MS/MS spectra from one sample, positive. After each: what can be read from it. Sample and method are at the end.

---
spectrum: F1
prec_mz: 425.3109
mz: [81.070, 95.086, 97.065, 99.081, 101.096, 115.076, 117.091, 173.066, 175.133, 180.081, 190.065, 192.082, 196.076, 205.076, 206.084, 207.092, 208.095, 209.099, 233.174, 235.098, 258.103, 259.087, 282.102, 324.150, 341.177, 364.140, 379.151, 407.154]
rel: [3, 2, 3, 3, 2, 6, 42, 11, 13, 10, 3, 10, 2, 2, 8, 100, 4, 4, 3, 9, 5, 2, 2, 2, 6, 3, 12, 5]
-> The ion is C21H45O8+. A better scan would help confirm this. Much of the strong signal is not assigned to this ion. Retention 7.8 min.

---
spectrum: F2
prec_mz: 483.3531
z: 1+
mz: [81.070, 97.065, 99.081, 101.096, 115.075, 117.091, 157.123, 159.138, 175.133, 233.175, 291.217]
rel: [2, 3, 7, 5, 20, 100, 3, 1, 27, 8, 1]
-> [M+H]+ of C24H50O9; best candidate, uncertain: PPG (8), CC(O)COC(C)COC(C)COC(C)COC(C)COC(C)COC(C)COC(C)CO. Estimated probability 0.63. Retention 7.9 min.
Annotated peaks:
- 233.175 C12H25O4+
- 175.133 C9H19O3+
- 117.091 C6H13O2+
- 115.075 C6H11O2+
- 101.096 C6H13O+
- 99.081 C6H11O+
Ranked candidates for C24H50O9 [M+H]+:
- PPG (8), CC(O)COC(C)COC(C)COC(C)COC(C)COC(C)COC(C)COC(C)CO: 0.63
- CC(O)COC(C)COC(C)COC(C)COCC(C)OCC(C)OCC(C)OCC(C)O: 0.06
- OCCCOCCCOCCCOCCCOCCCOCCCOCCCOCCCO: 0.06
- not listed: 0.25

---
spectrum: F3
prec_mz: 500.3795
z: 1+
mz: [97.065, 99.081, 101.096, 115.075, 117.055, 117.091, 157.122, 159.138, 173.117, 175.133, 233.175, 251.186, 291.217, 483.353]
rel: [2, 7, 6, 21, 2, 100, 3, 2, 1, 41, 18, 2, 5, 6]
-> [M+NH4]+ of C24H50O9, probably PPG (8), CC(O)COC(C)COC(C)COC(C)COC(C)COC(C)COC(C)COC(C)CO. Class: Organooxygen compounds. Estimated probability 0.77. Retention 7.9 min.
Annotated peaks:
- 483.353 C24H51O9+ loss of NH3
- 233.175 C12H25O4+
- 175.133 C9H19O3+
- 117.091 C6H13O2+
- 115.075 C6H11O2+
- 101.096 C6H13O+
- 99.081 C6H11O+
Ranked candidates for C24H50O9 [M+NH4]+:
- PPG (8), CC(O)COC(C)COC(C)COC(C)COC(C)COC(C)COC(C)COC(C)CO: 0.77
- OCCCOCCCOCCCOCCCOCCCOCCCOCCCOCCCO: 0.05
- CC(O)COC(C)COC(C)COC(C)COCC(C)OCC(C)OCC(C)OCC(C)O: 0.04
- not listed: 0.14

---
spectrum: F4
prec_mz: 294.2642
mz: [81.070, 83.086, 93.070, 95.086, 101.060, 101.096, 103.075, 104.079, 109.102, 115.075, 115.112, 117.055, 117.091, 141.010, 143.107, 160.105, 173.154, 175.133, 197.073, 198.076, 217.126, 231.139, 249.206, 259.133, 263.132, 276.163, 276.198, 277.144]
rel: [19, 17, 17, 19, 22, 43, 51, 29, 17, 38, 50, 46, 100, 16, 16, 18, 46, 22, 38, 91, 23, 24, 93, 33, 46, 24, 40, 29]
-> Ion C15H36NO4+, likely [M+NH4]+ of C15H32O4; structure open. A better scan would help confirm this. Estimated probability 0.83. Retention 7.9 min.
Annotated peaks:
- 249.206 C13H29O4+ loss of C2H7N
- 143.107 C8H15O2+
- 117.091 C6H13O2+
- 117.055 C5H9O3+
- 115.112 C7H15O+
- 115.075 C6H11O2+
- 109.102 C8H13+
- 103.075 C5H11O2+
- 101.096 C6H13O+
- 101.060 C5H9O2+
- 95.086 C7H11+
- 93.070 C7H9+
- 83.086 C6H11+
- 81.070 C6H9+

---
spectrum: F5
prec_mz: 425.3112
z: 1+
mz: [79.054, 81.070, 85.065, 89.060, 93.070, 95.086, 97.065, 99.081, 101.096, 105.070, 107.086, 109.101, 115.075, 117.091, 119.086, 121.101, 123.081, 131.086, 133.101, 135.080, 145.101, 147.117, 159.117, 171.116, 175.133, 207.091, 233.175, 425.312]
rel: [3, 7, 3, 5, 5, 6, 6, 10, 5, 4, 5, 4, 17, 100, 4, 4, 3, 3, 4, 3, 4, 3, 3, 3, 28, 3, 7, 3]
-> Likely PPG (7), CC(O)COC(C)COC(C)COC(C)COC(C)COC(C)COC(C)CO or a close isomer (C21H44O8, [M+H]+). Estimated probability 0.75. Retention 7.9 min.
Annotated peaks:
- 425.312 C21H45O8+ (precursor)
- 233.175 C12H25O4+
- 175.133 C9H19O3+
- 117.091 C6H13O2+
- 115.075 C6H11O2+
- 109.101 C8H13+
- 107.086 C8H11+
- 105.070 C8H9+
- 101.096 C6H13O+
- 99.081 C6H11O+
- 97.065 C6H9O+
- 95.086 C7H11+
- 93.070 C7H9+
- 89.060 C4H9O2+
- 81.070 C6H9+
Ranked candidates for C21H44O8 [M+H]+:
- PPG (7), CC(O)COC(C)COC(C)COC(C)COC(C)COC(C)COC(C)CO: 0.33
- OCCCOCCCOCCCOCCCOCCCOCCCOCCCO: 0.05
- CC(O)COCC(C)OCC(C)OCC(C)OCC(C)OCC(C)OCC(C)O: 0.04
- not listed: 0.58

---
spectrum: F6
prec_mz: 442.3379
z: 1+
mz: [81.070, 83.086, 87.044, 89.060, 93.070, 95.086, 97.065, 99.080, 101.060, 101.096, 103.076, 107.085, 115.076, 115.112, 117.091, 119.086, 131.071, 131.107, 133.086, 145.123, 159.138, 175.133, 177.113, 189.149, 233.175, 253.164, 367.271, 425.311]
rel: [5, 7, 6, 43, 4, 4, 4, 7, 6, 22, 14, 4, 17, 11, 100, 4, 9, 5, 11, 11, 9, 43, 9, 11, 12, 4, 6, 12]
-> [M+NH4]+ of C21H44O8; a weak lead is PPG (7), CC(O)COC(C)COC(C)COC(C)COC(C)COC(C)COC(C)CO or something close to it. Estimated probability 0.57. Retention 7.9 min.
Annotated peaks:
- 425.311 C21H45O8+ loss of NH3
- 367.271 C18H39O7+ loss of C3H9NO
- 233.175 C12H25O4+
- 189.149 C10H21O3+
- 177.113 C8H17O4+
- 175.133 C9H19O3+
- 159.138 C9H19O2+
- 145.123 C8H17O2+
- 131.107 C7H15O2+
- 131.071 C6H11O3+
- 119.086 C9H11+
- 117.091 C6H13O2+
- 115.112 C7H15O+
- 115.076 C6H11O2+
- 103.076 C5H11O2+
- 101.096 C6H13O+
- 101.060 C5H9O2+
- 99.080 C6H11O+
- 97.065 C6H9O+
- 89.060 C4H9O2+
- 87.044 C4H7O2+
- 83.086 C6H11+
- 81.070 C6H9+
Ranked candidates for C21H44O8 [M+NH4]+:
- PPG (7), CC(O)COC(C)COC(C)COC(C)COC(C)COC(C)COC(C)CO: 0.43
- not listed: 0.57

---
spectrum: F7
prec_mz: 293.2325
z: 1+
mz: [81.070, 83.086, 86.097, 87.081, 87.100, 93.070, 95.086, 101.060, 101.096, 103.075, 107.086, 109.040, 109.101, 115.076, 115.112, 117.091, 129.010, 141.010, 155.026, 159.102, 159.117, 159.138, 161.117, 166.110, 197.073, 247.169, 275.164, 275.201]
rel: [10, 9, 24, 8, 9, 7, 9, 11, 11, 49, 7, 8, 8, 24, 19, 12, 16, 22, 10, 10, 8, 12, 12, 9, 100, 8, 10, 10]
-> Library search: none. Formula: undetermined. Small ions: 161.117 C8H17O3+, 159.138 C9H19O2+, 117.091 C6H13O2+, 115.112 C7H15O+, 109.040 C5H5N2O+, 103.075 C5H11O2+, 101.096 C6H13O+, 93.070 C7H9+, 87.081 C5H11O+, 86.097 C5H12N+, 83.086 C6H11+, 81.070 C6H9+. Retention 7.9 min.

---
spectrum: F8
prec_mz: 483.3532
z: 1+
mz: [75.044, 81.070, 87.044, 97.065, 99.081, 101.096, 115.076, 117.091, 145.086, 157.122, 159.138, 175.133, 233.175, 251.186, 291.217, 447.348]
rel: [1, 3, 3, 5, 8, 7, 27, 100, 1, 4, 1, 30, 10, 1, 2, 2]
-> [M+H]+ of C24H50O9; best candidate, uncertain: PPG (8), CC(O)COC(C)COC(C)COC(C)COC(C)COC(C)COC(C)COC(C)CO. Estimated probability 0.63. Retention 8.0 min.
Annotated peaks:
- 233.175 C12H25O4+
- 175.133 C9H19O3+
- 157.122 C9H17O2+
- 117.091 C6H13O2+
- 115.076 C6H11O2+
- 101.096 C6H13O+
- 99.081 C6H11O+
- 97.065 C6H9O+
Ranked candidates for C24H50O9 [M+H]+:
- PPG (8), CC(O)COC(C)COC(C)COC(C)COC(C)COC(C)COC(C)COC(C)CO: 0.63
- CC(O)COC(C)COC(C)COC(C)COCC(C)OCC(C)OCC(C)OCC(C)O: 0.06
- OCCCOCCCOCCCOCCCOCCCOCCCOCCCOCCCO: 0.06
- not listed: 0.25

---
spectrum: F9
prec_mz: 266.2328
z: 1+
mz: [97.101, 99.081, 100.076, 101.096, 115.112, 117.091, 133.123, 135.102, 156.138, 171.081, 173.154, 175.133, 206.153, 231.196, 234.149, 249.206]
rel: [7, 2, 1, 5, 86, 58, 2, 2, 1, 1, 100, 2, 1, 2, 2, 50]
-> [M+NH4]+ of C13H28O4, probably Tri(propylene glycol) butyl ether, CCCCOCC(C)OCC(C)OCC(C)O. Class: Organooxygen compounds. Estimated probability 0.71. Retention 8.0 min.
Annotated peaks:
- 249.206 C13H29O4+ loss of NH3
- 173.154 C10H21O2+ from *C(C)COC(C)COCCCC
- 117.091 C6H13O2+ from *CC(C)OCC(C)O
- 115.112 C7H15O+ from *C(C)COCCCC
- 101.096 C6H13O+
- 97.101 C7H13+
Ranked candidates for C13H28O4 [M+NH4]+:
- Tri(propylene glycol) butyl ether, CCCCOCC(C)OCC(C)OCC(C)O: 0.71
- 3-[3-(3-butoxypropoxy)propoxy]propan-1-ol, CCCCOCCCOCCCOCCCO: 0.08
- not listed: 0.21

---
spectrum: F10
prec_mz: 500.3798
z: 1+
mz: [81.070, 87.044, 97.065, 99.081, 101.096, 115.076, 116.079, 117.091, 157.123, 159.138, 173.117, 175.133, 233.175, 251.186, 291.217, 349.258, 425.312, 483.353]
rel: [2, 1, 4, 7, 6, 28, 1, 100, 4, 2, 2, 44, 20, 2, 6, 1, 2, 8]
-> [M+NH4]+ of C24H50O9, probably PPG (8), CC(O)COC(C)COC(C)COC(C)COC(C)COC(C)COC(C)COC(C)CO. Estimated probability 0.77. Retention 8.0 min.
Annotated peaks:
- 483.353 C24H51O9+ loss of NH3
- 233.175 C12H25O4+
- 175.133 C9H19O3+
- 117.091 C6H13O2+
- 115.076 C6H11O2+
- 101.096 C6H13O+
- 99.081 C6H11O+
- 97.065 C6H9O+
Ranked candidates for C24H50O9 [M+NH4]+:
- PPG (8), CC(O)COC(C)COC(C)COC(C)COC(C)COC(C)COC(C)COC(C)CO: 0.77
- OCCCOCCCOCCCOCCCOCCCOCCCOCCCOCCCO: 0.05
- CC(O)COC(C)COC(C)COC(C)COCC(C)OCC(C)OCC(C)OCC(C)O: 0.04
- not listed: 0.14

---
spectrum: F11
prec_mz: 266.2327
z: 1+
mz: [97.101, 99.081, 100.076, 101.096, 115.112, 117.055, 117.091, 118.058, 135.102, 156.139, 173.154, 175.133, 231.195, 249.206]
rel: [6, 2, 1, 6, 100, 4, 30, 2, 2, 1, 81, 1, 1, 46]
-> [M+NH4]+ of C13H28O4, probably Tri(propylene glycol) butyl ether, CCCCOCC(C)OCC(C)OCC(C)O. Estimated probability 0.71. Retention 8.1 min.
Annotated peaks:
- 249.206 C13H29O4+ loss of NH3
- 173.154 C10H21O2+ from *C(C)COC(C)COCCCC
- 117.091 C6H13O2+ from *CC(C)OCC(C)O
- 115.112 C7H15O+ from *C(C)COCCCC
- 101.096 C6H13O+
- 97.101 C7H13+
Ranked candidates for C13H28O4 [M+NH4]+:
- Tri(propylene glycol) butyl ether, CCCCOCC(C)OCC(C)OCC(C)O: 0.71
- 3-[3-(3-butoxypropoxy)propoxy]propan-1-ol, CCCCOCCCOCCCOCCCO: 0.08
- not listed: 0.21

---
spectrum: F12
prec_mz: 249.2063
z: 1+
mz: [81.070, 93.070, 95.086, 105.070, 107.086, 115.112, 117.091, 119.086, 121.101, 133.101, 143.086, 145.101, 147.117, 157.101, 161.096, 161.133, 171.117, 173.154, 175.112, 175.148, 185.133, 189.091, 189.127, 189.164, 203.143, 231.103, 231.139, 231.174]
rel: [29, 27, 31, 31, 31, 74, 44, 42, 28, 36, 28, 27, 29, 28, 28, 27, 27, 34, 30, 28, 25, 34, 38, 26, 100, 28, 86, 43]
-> Ion C13H29O4+, likely [M+H]+ of C13H28O4; structure open. Retention 8.2 min.

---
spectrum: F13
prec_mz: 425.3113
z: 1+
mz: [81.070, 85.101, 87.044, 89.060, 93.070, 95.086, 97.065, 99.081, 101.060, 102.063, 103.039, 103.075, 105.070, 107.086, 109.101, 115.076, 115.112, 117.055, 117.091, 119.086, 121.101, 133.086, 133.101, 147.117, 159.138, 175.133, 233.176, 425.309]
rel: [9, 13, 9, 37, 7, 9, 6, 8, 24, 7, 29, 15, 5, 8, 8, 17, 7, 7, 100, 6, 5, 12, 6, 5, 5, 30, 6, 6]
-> Likely PPG (7), CC(O)COC(C)COC(C)COC(C)COC(C)COC(C)COC(C)CO or a close isomer (C21H44O8, [M+H]+). Class: Organooxygen compounds. Estimated probability 0.78. Retention 8.2 min.
Annotated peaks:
- 425.309 C21H45O8+ (precursor)
- 233.176 C12H25O4+
- 175.133 C9H19O3+
- 159.138 C9H19O2+
- 147.117 C11H15+
- 121.101 C9H13+
- 119.086 C9H11+
- 117.091 C6H13O2+
- 117.055 C5H9O3+
- 115.112 C7H15O+
- 115.076 C6H11O2+
- 109.101 C8H13+
- 107.086 C8H11+
- 105.070 C8H9+
- 103.075 C5H11O2+
- 103.039 C4H7O3+
- 101.060 C5H9O2+
- 99.081 C6H11O+
- 97.065 C6H9O+
- 95.086 C7H11+
- 93.070 C7H9+
- 89.060 C4H9O2+
- 87.044 C4H7O2+
- 85.101 C6H13+
- 81.070 C6H9+
Ranked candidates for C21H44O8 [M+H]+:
- PPG (7), CC(O)COC(C)COC(C)COC(C)COC(C)COC(C)COC(C)CO: 0.28
- CC(O)COCC(C)OCC(C)OCC(C)OCC(C)OCC(C)OCC(C)O: 0.05
- OCCCOCCCOCCCOCCCOCCCOCCCOCCCO: 0.04
- not listed: 0.63

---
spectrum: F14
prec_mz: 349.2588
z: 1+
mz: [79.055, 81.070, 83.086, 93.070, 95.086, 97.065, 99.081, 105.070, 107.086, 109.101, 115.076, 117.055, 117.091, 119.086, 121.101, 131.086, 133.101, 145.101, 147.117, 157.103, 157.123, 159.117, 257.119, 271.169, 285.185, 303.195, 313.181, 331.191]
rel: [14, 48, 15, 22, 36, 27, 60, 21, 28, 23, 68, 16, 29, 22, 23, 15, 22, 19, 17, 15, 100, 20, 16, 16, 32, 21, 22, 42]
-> Tentative composition C18H37O6+. A better scan would help confirm this. Estimated probability 0.73. Retention 8.3 min.
Annotated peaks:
- 159.117 C12H15+
- 157.123 C9H17O2+
- 147.117 C11H15+
- 145.101 C11H13+
- 131.086 C10H11+
- 121.101 C9H13+
- 119.086 C9H11+
- 117.091 C6H13O2+
- 117.055 C5H9O3+
- 115.076 C6H11O2+
- 109.101 C8H13+
- 107.086 C8H11+
- 105.070 C8H9+
- 99.081 C6H11O+
- 97.065 C6H9O+
- 95.086 C7H11+
- 93.070 C7H9+
- 83.086 C6H11+
- 81.070 C6H9+
- 79.055 C6H7+

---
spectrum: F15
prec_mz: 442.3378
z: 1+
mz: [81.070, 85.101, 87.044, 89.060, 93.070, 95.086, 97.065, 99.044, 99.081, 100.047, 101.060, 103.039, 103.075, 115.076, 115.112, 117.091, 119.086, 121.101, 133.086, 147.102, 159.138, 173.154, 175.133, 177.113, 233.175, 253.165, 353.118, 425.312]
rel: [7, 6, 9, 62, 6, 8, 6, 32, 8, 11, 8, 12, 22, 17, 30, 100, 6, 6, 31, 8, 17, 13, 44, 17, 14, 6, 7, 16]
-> [M+NH4]+ of C21H44O8; a weak lead is PPG (7), CC(O)COC(C)COC(C)COC(C)COC(C)COC(C)COC(C)CO or something close to it. Estimated probability 0.53. Retention 8.3 min.
Annotated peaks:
- 425.312 C21H45O8+ loss of NH3
- 253.165 C11H25O6+
- 233.175 C12H25O4+
- 177.113 C8H17O4+
- 175.133 C9H19O3+
- 173.154 C10H21O2+
- 159.138 C9H19O2+
- 147.102 C7H15O3+
- 121.101 C9H13+
- 119.086 C9H11+
- 117.091 C6H13O2+
- 115.112 C7H15O+
- 115.076 C6H11O2+
- 103.075 C5H11O2+
- 103.039 C4H7O3+
- 101.060 C5H9O2+
- 99.081 C6H11O+
- 99.044 C5H7O2+
- 97.065 C6H9O+
- 95.086 C7H11+
- 93.070 C7H9+
- 89.060 C4H9O2+
- 87.044 C4H7O2+
- 85.101 C6H13+
- 81.070 C6H9+

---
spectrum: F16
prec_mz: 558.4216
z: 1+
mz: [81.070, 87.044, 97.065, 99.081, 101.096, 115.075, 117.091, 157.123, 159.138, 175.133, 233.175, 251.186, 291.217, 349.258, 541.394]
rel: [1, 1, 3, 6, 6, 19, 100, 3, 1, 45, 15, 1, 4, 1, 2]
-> [M+NH4]+ of C27H56O10; best candidate, uncertain: PPG (9), CC(O)COC(C)COC(C)COC(C)COC(C)COC(C)COC(C)COC(C)COC(C)CO. Estimated probability 0.67. Retention 8.3 min.
Annotated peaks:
- 291.217 C15H31O5+
- 233.175 C12H25O4+
- 175.133 C9H19O3+
- 117.091 C6H13O2+
- 115.075 C6H11O2+
- 101.096 C6H13O+
- 99.081 C6H11O+
Ranked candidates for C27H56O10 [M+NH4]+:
- PPG (9), CC(O)COC(C)COC(C)COC(C)COC(C)COC(C)COC(C)COC(C)COC(C)CO: 0.67
- not listed: 0.33

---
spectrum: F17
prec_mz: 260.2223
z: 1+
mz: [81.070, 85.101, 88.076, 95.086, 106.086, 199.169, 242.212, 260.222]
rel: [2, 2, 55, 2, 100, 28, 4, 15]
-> [M+H]+ of C14H29NO3, probably N,N-bis(2-hydroxyethyl)decanamide, CCCCCCCCCC(=O)N(CCO)CCO. Estimated probability 0.77. Retention 8.3 min.
Annotated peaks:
- 260.222 C14H30NO3+ (precursor)
- 242.212 C14H28NO2+ loss of H2O
- 199.169 C12H23O2+ loss of C2H7NO
- 106.086 C4H12NO2+ from *N(CCO)CCO
- 88.076 C4H10NO+
Ranked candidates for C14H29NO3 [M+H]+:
- N,N-bis(2-hydroxyethyl)decanamide, CCCCCCCCCC(=O)N(CCO)CCO: 0.77
- not listed: 0.23

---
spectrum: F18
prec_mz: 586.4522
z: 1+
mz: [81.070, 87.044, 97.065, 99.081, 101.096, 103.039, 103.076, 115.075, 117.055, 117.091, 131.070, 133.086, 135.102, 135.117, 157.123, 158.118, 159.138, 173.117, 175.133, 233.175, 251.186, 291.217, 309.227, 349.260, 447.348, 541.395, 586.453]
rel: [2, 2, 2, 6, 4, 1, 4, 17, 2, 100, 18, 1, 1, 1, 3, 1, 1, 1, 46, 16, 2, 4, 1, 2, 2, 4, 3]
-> Ion C29H64NO10+, likely [M+NH4]+ of C29H60O10; structure open. Estimated probability 0.87. Retention 8.4 min.
Annotated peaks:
- 586.453 C29H64NO10+ (precursor)
- 291.217 C15H31O5+
- 233.175 C12H25O4+
- 175.133 C9H19O3+
- 131.070 C6H11O3+
- 117.091 C6H13O2+
- 115.075 C6H11O2+
- 101.096 C6H13O+
- 99.081 C6H11O+
Ranked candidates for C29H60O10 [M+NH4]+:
- CCOCC(C)OCC(C)OCC(C)OCC(C)OCC(C)OCC(C)OCC(C)OCC(C)OCC(C)O: 0.35
- CCOC(C)COC(C)COC(C)COC(C)COC(C)COC(C)COC(C)COC(C)COC(C)CO: 0.27
- not listed: 0.38

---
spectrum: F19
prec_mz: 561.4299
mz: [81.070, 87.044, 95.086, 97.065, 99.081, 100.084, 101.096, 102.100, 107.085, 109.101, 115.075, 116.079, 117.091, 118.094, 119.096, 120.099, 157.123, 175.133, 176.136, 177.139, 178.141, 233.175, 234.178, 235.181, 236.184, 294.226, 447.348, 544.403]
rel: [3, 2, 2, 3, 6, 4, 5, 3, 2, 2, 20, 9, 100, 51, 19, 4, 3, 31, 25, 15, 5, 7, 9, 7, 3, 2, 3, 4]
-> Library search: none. Formula: undetermined. Small ions: 117.091 C6H13O2+, 115.075 C6H11O2+, 99.081 C6H11O+. Retention 8.4 min.

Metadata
Source given for the study: environmental samples
MS platform: Q Exactive
Material: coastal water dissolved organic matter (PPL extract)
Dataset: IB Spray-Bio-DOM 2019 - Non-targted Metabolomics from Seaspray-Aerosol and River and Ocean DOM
